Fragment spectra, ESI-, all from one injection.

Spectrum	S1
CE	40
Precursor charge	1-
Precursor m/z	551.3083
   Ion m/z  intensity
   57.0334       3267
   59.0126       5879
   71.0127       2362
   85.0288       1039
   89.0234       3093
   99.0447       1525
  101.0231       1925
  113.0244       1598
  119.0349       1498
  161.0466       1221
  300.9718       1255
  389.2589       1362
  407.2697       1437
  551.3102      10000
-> No confident match or formula. Eluted at 331 s.

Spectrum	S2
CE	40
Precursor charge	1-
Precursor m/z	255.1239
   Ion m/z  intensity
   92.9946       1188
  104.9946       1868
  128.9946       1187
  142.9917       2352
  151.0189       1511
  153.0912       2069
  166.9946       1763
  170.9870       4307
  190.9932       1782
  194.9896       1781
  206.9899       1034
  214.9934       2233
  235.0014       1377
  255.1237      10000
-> Composition C13H19O5-; not identified further. This ion alone may not settle the call. Some main peaks are unassigned, so the spectrum may be mixed. The spectrum may be mixed. Eluted at 331 s.

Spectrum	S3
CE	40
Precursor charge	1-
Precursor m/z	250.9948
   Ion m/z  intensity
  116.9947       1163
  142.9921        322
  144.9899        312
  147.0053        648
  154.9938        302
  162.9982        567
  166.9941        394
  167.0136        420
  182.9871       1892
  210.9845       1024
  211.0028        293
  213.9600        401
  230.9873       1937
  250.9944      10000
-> Best ion formula, uncertain: C7H2F7O2-. This ion alone may not settle the call. Eluted at 331 s.
Assigned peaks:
116.9947 C5F3-
142.9921 C4F5-
162.9982 C4HF6- (C3HFO2 lost)
230.9873 C7HF6O2- (HF lost)
250.9944 C7H2F7O2- precursor

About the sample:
Organism: Triticum aestivum
Mass spectrometer: Thermo Q Exactive HF-X Orbitrap
This injection: strain: Zhoumai 22; extract: 80% methanol; method: negative polarity, C18; material: grain; chromatography: Reversed phase; Thermo Hypersil GOLD C18 (100 x 2.1mm, 1.9um); sample source: wheat grains
Study: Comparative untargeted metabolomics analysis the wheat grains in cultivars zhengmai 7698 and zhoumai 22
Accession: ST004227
